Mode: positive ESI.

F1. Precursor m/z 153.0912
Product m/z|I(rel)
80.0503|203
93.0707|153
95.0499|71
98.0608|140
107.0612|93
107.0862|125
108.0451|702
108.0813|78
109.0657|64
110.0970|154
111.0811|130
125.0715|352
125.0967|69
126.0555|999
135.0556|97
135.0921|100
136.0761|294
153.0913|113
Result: Ion C9H13O2+, likely [M+H]+ of C9H12O2; structure open. Much of the strong signal is not assigned to this ion. tR 7.9 min.

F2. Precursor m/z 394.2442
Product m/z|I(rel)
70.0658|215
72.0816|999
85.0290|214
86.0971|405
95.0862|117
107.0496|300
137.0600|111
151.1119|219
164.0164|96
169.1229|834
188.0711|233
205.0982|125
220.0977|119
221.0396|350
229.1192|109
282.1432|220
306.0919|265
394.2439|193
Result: Composition C18H36NO8+; not identified further. A better scan would help confirm this. Confidence 0.95. tR 7.9 min.
Peak assignments: m/z 394.2439 precursor | m/z 188.0711 C11H10NO2+ | m/z 169.1229 C10H17O2+ | m/z 151.1119 C10H15O+ | m/z 137.0600 C8H9O2+ | m/z 107.0496 C7H7O+ | m/z 95.0862 C7H11+ | m/z 85.0290 C4H5O2+

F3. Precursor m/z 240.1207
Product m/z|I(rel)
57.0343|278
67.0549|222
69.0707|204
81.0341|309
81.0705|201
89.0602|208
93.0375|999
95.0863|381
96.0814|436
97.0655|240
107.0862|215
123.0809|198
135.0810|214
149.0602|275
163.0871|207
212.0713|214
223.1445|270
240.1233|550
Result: By mass alone: 163.0871 C9H11N2O+, 97.0655 C6H9O+, 96.0814 C6H10N+, 95.0863 C7H11+, 89.0602 C4H9O2+, 81.0705 C6H9+, 69.0707 C5H9+, 67.0549 C5H7+, 57.0343 C3H5O+. Formula: undetermined. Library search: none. tR 8.0 min.

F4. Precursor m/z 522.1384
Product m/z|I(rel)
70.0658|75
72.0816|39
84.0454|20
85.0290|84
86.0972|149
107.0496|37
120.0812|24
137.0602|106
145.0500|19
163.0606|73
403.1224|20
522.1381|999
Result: Ranked ion formulas (unconfirmed): C25H25NNaO10+, score 0.56. If right, neutral C25H25NO10, [M+Na]+. If C25H25NNaO10+: main product ions: 163.0606 C6H11O5+, 145.0500 C6H9O4+, 137.0602 C8H9O2+, 120.0812 C8H10N+, 107.0496 C7H7O+, 86.0972 C5H12N+, 85.0290 C4H5O2+, 84.0454 C4H6NO+, 72.0816 C4H10N+, 70.0658 C4H8N+. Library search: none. tR 7.8 min.

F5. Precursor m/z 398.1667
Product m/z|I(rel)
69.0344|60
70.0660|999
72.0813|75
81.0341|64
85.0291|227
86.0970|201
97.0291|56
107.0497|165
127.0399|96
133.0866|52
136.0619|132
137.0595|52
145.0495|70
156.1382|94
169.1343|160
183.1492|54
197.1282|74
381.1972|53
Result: Composition C15H28NO11+; not identified further. A better scan would help confirm this. Confidence 0.94. tR 7.9 min.
Peak assignments: m/z 156.1382 C9H18NO+ | m/z 145.0495 C6H9O4+ | m/z 137.0595 C8H9O2+ | m/z 133.0866 C6H13O3+ | m/z 127.0399 C6H7O3+ | m/z 107.0497 C7H7O+ | m/z 97.0291 C5H5O2+ | m/z 85.0291 C4H5O2+ | m/z 81.0341 C5H5O+ | m/z 69.0344 C4H5O+

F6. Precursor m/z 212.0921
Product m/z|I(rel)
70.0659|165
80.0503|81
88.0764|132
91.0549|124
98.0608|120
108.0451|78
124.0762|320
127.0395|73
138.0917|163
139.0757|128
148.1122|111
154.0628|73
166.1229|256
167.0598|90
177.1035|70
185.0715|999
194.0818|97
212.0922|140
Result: Ion formula probably C10H14NO4+. tR 8.0 min.

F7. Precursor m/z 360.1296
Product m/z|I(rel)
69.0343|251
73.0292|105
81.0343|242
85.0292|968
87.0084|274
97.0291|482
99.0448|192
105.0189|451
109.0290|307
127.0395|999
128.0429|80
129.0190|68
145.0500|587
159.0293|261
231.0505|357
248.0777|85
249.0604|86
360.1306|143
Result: [M+NH4]+ of C15H18O9; probably O=C(O)CC(=O)OCC1OC(Oc2ccccc2)C(O)C(O)C1O or a near isomer. Confidence 0.71. tR 7.9 min.
Candidates for C15H18O9 [M+NH4]+, with the chance of each: 0.71 O=C(O)CC(=O)OCC1OC(Oc2ccccc2)C(O)C(O)C1O | 0.29 none of these
Peak assignments: m/z 360.1306 precursor | m/z 248.0777 C9H14NO7+ | m/z 231.0505 C9H11O7+ | m/z 159.0293 C6H7O5+ | m/z 145.0500 C6H9O4+ | m/z 129.0190 C5H5O4+ | m/z 127.0395 C6H7O3+ | m/z 109.0290 C6H5O2+ | m/z 105.0189 C3H5O4+ | m/z 99.0448 C5H7O2+ | m/z 97.0291 C5H5O2+ | m/z 87.0084 C3H3O3+ | m/z 85.0292 C4H5O2+ | m/z 81.0343 C5H5O+ | m/z 73.0292 C3H5O2+ | m/z 69.0343 C4H5O+

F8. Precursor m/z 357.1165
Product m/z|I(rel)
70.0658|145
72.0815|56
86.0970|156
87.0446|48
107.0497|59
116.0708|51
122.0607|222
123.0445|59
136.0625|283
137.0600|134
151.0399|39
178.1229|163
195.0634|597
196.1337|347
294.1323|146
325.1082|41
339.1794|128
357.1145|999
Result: Mass differences fit C6H10O5 to 195.0634. By mass alone: 136.0625 C5H6N5+, 123.0445 C7H7O2+, 122.0607 C7H8NO+, 116.0708 C5H10NO2+, 107.0497 C7H7O+, 87.0446 C4H7O2+, 86.0970 C5H12N+, 72.0815 C4H10N+, 70.0658 C4H8N+. Formula: undetermined. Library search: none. tR 7.8 min.

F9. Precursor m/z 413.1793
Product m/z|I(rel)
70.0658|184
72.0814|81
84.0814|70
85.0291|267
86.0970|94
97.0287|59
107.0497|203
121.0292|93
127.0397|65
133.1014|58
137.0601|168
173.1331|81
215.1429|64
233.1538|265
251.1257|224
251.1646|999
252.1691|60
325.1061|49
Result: By mass alone: 173.1331 C13H17+, 127.0397 C6H7O3+, 107.0497 C7H7O+, 97.0287 C5H5O2+, 86.0970 C5H12N+, 85.0291 C4H5O2+, 84.0814 C5H10N+, 72.0814 C4H10N+, 70.0658 C4H8N+. Formula: undetermined. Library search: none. tR 7.8 min.

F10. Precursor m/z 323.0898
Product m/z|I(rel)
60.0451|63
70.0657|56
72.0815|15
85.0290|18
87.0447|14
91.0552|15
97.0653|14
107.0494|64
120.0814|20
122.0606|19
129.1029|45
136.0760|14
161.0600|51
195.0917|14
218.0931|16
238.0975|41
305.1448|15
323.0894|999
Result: By mass alone: 136.0760 C8H10NO+, 129.1029 C6H13N2O+, 122.0606 C7H8NO+, 120.0814 C8H10N+, 107.0494 C7H7O+, 97.0653 C6H9O+, 91.0552 C7H7+, 87.0447 C4H7O2+, 85.0290 C4H5O2+, 72.0815 C4H10N+, 70.0657 C4H8N+, 60.0451 C2H6NO+. Formula: undetermined. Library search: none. tR 7.9 min.

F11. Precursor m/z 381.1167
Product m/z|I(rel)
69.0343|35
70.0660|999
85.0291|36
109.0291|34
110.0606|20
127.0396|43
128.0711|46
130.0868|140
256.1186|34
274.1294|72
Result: By mass alone: 130.0868 C6H12NO2+, 70.0660 C4H8N+. Formula: undetermined. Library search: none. tR 7.8 min.

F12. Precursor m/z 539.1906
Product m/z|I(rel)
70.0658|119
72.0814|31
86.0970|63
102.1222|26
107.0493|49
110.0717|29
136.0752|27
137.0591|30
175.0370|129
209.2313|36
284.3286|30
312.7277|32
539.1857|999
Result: By mass alone: 110.0717 C5H8N3+, 107.0493 C7H7O+, 86.0970 C5H12N+, 72.0814 C4H10N+, 70.0658 C4H8N+. Formula: undetermined. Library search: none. tR 7.8 min.

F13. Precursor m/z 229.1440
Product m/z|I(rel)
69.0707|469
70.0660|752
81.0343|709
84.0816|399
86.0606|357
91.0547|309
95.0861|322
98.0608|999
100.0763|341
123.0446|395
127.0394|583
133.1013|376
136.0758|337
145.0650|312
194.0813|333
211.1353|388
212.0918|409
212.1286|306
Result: Mass differences fit H2O to 211.1353. By mass alone: 127.0394 C6H7O3+, 95.0861 C7H11+, 84.0816 C5H10N+, 81.0343 C5H5O+, 70.0660 C4H8N+, 69.0707 C5H9+. Formula: undetermined. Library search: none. tR 7.8 min.

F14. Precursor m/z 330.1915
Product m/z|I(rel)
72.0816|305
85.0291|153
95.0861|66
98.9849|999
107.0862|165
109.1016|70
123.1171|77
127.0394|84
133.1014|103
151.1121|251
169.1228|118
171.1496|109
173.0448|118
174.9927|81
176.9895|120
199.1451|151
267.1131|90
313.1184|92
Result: Ion formula probably C16H28NO6+. This ion alone may not settle the call. Much of the strong signal is not assigned to this ion. tR 7.9 min.

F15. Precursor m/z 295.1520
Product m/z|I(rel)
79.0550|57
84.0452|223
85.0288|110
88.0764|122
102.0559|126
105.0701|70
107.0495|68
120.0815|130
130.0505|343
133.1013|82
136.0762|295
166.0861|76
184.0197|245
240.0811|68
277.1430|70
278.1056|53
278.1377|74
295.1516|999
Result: Mass differences fit H2O to 277.1430. By mass alone: 136.0762 C8H10NO+, 130.0505 C5H8NO3+, 120.0815 C8H10N+, 105.0701 C8H9+, 102.0559 C4H8NO2+, 88.0764 C4H10NO+, 85.0288 C4H5O2+, 84.0452 C4H6NO+, 79.0550 C6H7+. Formula: undetermined. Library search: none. tR 7.9 min.

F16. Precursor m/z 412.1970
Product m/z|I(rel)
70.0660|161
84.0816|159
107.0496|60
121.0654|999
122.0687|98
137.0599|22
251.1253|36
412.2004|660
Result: By mass alone: 121.0654 C8H9O+, 107.0496 C7H7O+, 84.0816 C5H10N+. Formula: undetermined. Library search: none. tR 7.8 min.

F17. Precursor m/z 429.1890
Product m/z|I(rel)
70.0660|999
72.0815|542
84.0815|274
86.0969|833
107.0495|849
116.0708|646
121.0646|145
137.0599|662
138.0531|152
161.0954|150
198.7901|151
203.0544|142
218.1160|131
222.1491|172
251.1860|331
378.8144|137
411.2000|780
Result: By mass alone: 116.0708 C5H10NO2+, 107.0495 C7H7O+, 86.0969 C5H12N+, 84.0815 C5H10N+, 72.0815 C4H10N+, 70.0660 C4H8N+. Formula: undetermined. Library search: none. tR 8.0 min.

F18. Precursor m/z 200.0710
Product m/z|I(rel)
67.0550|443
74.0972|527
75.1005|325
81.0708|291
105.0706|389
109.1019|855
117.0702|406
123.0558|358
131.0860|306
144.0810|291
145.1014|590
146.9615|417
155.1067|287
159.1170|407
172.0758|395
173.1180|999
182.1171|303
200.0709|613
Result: Composition C12H10NO2+; not identified further. A better scan would help confirm this. Much of the strong signal is not assigned to this ion. tR 7.9 min.

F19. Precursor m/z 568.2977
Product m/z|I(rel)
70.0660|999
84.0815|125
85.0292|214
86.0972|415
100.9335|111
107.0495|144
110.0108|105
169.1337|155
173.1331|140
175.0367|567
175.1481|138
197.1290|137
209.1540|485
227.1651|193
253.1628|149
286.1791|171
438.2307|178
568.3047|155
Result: Ion formula probably C25H46NO13+. A better scan would help confirm this. Confidence 0.82. tR 7.9 min.
Peak assignments: m/z 568.3047 precursor | m/z 227.1651 C13H23O3+ | m/z 209.1540 C13H21O2+ | m/z 173.1331 C13H17+ | m/z 107.0495 C7H7O+ | m/z 85.0292 C4H5O2+

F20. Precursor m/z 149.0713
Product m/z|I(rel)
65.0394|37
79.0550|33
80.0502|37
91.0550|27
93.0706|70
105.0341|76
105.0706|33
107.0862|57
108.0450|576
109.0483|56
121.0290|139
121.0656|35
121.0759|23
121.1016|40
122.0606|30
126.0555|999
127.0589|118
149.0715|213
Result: Ion formula probably C8H9N2O+. tR 7.7 min.

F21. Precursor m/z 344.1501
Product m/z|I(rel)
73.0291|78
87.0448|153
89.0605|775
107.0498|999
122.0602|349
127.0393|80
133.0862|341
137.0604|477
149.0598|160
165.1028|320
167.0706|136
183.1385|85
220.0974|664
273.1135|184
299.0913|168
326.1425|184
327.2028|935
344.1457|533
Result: By mass alone: 165.1028 C9H13N2O+, 127.0393 C6H7O3+, 107.0498 C7H7O+, 89.0605 C4H9O2+, 87.0448 C4H7O2+, 73.0291 C3H5O2+. Formula: undetermined. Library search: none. tR 7.8 min.

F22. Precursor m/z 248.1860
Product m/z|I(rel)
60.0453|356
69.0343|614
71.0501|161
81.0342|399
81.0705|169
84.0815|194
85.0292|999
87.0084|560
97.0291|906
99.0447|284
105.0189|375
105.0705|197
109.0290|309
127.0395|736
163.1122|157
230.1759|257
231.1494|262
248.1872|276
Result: Mass differences fit H2O to 230.1759. By mass alone: 105.0189 C3H5O4+, 84.0815 C5H10N+. Formula: undetermined. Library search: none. tR 7.9 min.

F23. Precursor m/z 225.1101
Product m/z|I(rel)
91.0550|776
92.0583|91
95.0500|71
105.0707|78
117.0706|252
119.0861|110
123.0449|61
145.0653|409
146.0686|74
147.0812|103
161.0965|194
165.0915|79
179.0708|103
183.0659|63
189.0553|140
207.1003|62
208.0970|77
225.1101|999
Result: Ion C10H18NaO4+, likely [M+Na]+ of C10H18O4; structure open. Confidence 0.73. tR 7.8 min.
Peak assignments: m/z 225.1101 precursor | m/z 207.1003 C10H16NaO3+ | m/z 165.0915 C10H13O2+ | m/z 147.0812 C10H11O+ | m/z 123.0449 C7H7O2+ | m/z 119.0861 C9H11+ | m/z 117.0706 C9H9+ | m/z 105.0707 C8H9+ | m/z 95.0500 C6H7O+ | m/z 91.0550 C7H7+

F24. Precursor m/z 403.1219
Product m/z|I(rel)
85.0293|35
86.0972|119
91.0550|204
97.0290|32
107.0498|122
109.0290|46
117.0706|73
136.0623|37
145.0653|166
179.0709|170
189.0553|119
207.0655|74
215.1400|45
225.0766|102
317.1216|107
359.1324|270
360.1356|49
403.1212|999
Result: Mass differences fit CO2 to 359.1324, C3H2O3 to 317.1216. By mass alone: 136.0623 C5H6N5+, 117.0706 C9H9+, 109.0290 C6H5O2+, 107.0498 C7H7O+, 97.0290 C5H5O2+, 91.0550 C7H7+, 86.0972 C5H12N+, 85.0293 C4H5O2+. Formula: undetermined. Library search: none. tR 7.7 min.

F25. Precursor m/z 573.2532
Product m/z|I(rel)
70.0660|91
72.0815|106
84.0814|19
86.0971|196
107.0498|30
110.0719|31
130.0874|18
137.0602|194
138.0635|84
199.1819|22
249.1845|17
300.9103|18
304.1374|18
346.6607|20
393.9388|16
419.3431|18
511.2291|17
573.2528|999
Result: By mass alone: 130.0874 C6H12NO2+, 110.0719 C5H8N3+, 107.0498 C7H7O+, 86.0971 C5H12N+, 84.0814 C5H10N+, 72.0815 C4H10N+, 70.0660 C4H8N+. Formula: undetermined. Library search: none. tR 7.8 min.

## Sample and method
Sample origin: Cyrtopodium glutiniferum
Instrument: Q Exactive Plus
Preparation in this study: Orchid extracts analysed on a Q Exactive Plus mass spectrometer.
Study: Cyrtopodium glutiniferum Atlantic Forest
